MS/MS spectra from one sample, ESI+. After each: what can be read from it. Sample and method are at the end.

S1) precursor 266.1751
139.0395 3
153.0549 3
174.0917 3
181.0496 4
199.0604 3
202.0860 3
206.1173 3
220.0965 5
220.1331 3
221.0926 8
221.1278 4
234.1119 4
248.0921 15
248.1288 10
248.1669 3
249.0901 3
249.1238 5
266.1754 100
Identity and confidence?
Mass differences fit C2H6O to 220.1331. Assigned ions: 220.1331 C13H18NO2+, 206.1173 C12H16NO2+, 153.0549 C8H9O3+, 139.0395 C7H7O3+. Ion formula C15H24NO3+; adduct and structure open. Retention 146 s.

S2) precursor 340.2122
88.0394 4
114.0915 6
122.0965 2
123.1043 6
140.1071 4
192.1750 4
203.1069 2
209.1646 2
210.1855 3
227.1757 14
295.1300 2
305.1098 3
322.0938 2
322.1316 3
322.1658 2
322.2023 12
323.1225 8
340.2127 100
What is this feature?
Mass differences fit H2O to 322.2023. Fragment formulas: 322.2023 C18H28NO4+, 210.1855 C13H24NO+, 192.1750 C13H22N+, 140.1071 C8H14NO+, 114.0915 C6H12NO+, 88.0394 C3H6NO2+. Ion formula probably C18H30NO5+. Retention 148 s.

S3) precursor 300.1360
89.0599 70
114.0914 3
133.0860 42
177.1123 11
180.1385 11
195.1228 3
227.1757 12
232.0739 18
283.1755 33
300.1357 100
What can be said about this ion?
Mass differences fit C5H8 to 232.0739. By mass alone: 133.0860 C6H13O3+, 89.0599 C4H9O2+. Possible markers: 133.0860 (polyethylene glycol unit), 89.0599 (polyethylene glycol unit). Retention 145 s.

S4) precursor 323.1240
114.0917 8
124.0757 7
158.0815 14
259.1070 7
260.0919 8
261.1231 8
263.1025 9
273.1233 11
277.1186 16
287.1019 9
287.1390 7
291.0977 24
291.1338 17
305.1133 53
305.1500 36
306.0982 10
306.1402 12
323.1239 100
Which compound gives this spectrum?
Mass differences fit NH3 to 306.0982, H2O to 305.1133, CH4O to 291.0977, CH2O2 to 277.1186. Fragment formulas: 305.1133 C15H17N2O5+, 291.0977 C14H15N2O5+. Ion formula probably C15H19N2O6+. Estimated probability 0.76. Retention 148 s.

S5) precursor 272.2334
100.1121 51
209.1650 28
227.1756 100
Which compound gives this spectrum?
Mass differences fit C2H7N to 227.1756. Candidate ion formulas, none certain: C14H30N3O2+ (91% of fragment height). The first would be C14H29N3O2 as [M+H]+. If C14H30N3O2+: fragment formulas: 227.1756 C12H23N2O2+, 209.1650 C12H21N2O+, 100.1121 C6H14N+. Retention 163 s.

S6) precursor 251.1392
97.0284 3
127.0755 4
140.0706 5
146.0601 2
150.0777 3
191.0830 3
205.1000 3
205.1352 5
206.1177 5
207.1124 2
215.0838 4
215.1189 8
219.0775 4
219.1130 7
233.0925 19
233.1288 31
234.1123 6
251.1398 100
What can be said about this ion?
Mass differences fit NH3 to 234.1123, H2O to 233.1288, CH4O to 219.1130, 2 H2O to 215.1189. Fragments: 234.1123 C13H16NO3+, 233.1288 C13H17N2O2+, 219.1130 C12H15N2O2+, 215.1189 C13H15N2O+, 206.1177 C12H16NO2+, 140.0706 C7H10NO2+. Likely formula C13H18N2O3 ([M+H]+, ion C13H19N2O3+). Estimated probability 0.74. Retention 152 s.

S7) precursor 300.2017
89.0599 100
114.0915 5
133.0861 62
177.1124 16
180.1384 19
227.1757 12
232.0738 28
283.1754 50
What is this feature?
Mass differences fit NH3 to 283.1754. Fragment formulas: 283.1754 C12H27O7+, 180.1384 C11H18NO+, 133.0861 C6H13O3+, 89.0599 C4H9O2+. Likely Hexaethylene glycol, OCCOCCOCCOCCOCCOCCO (C12H26O7, [M+NH4]+). Likely class: Organooxygen compounds. Estimated probability 0.74. Retention 146 s.
Structure candidates for C12H26O7 [M+NH4]+, most likely first: 74% Hexaethylene glycol, OCCOCCOCCOCCOCCOCCO | 26% other

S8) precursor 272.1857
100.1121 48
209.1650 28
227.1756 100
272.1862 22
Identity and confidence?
Ion formula probably C14H26NO4+. This spectrum alone may not be enough to confirm it. Some main peaks are unassigned, so the spectrum may be mixed. Retention 164 s.

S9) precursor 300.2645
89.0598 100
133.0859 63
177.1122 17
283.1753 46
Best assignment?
By mass alone: 89.0598 C4H9O2+. Possible markers: 89.0598 (polyethylene glycol unit). Retention 170 s.

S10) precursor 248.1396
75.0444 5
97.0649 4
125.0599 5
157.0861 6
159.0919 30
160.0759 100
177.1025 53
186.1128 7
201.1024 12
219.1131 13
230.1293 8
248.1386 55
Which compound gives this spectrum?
Fragments: 177.1025 C10H13N2O+, 160.0759 C10H10NO+. [M+H]+ of C13H17N3O2; a weak lead is 3-amino-N-[2-(5-hydroxy-1H-indol-3-yl)ethyl]propanamide, NCCC(=O)NCCc1c[nH]c2ccc(O)cc12 or something close to it. Likely class: Indoles and derivatives. Estimated probability 0.51. Retention 155 s.
Structure candidates for C13H17N3O2 [M+H]+, most likely first: 33% 3-amino-N-[2-(5-hydroxy-1H-indol-3-yl)ethyl]propanamide, NCCC(=O)NCCc1c[nH]c2ccc(O)cc12 | 67% other

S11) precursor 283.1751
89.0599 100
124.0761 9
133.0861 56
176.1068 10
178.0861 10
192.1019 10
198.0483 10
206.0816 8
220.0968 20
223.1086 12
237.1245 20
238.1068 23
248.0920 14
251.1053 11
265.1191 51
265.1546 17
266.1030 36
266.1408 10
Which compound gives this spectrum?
By mass alone: 133.0861 C6H13O3+, 124.0761 C7H10NO+, 89.0599 C4H9O2+. Possible markers: 133.0861 (polyethylene glycol unit), 89.0599 (polyethylene glycol unit). Retention 142 s.

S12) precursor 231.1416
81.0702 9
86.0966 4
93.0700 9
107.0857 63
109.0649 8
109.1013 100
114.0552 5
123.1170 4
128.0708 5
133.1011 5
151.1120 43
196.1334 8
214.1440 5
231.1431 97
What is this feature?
Ion formula probably C12H23O2S+. This spectrum alone may not be enough to confirm it. Estimated probability 0.83. Retention 145 s.

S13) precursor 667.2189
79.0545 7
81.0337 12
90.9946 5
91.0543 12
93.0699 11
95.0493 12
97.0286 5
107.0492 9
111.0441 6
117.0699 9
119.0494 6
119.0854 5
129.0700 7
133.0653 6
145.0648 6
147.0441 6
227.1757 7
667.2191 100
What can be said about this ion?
By mass alone: 129.0700 C10H9+, 117.0699 C9H9+, 107.0492 C7H7O+, 95.0493 C6H7O+, 93.0699 C7H9+, 91.0543 C7H7+, 81.0337 C5H5O+, 79.0545 C6H7+. Possible markers: 91.0543 (benzyl or tropylium). Candidate ion formulas, none certain: C26H39N2O18+ (96% of fragment height). Retention 167 s.

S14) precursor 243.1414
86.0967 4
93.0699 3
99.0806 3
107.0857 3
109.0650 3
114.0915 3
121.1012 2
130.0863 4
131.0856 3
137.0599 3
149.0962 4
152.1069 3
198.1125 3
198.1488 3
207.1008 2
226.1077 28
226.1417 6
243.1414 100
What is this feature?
By mass alone: 130.0863 C6H12NO2+, 121.1012 C9H13+, 114.0915 C6H12NO+, 109.0650 C7H9O+, 107.0857 C8H11+, 99.0806 C6H11O+, 93.0699 C7H9+, 86.0967 C5H12N+. Retention 162 s.

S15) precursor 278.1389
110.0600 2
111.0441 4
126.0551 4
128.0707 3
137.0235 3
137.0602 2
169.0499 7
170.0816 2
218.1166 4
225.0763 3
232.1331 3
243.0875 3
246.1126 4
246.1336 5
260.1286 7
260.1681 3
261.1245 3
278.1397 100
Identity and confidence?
Mass differences fit H2O to 260.1286, CH4O to 246.1126, CH2O2 to 232.1331, C2H4O2 to 218.1166. Assigned ions: 260.1286 C15H18NO3+, 246.1126 C14H16NO3+, 169.0499 C8H9O4+, 111.0441 C6H7O2+. Likely formula C15H19NO4 ([M+H]+, ion C15H20NO4+). Estimated probability 0.77. Retention 158 s.

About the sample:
Source given for the study: Ocean Environmental Samples
Mass spectrometer: Q Exactive
Sample: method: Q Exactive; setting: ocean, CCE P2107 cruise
Data set: 220420 CCEP2107JA EnvMetabOrbi
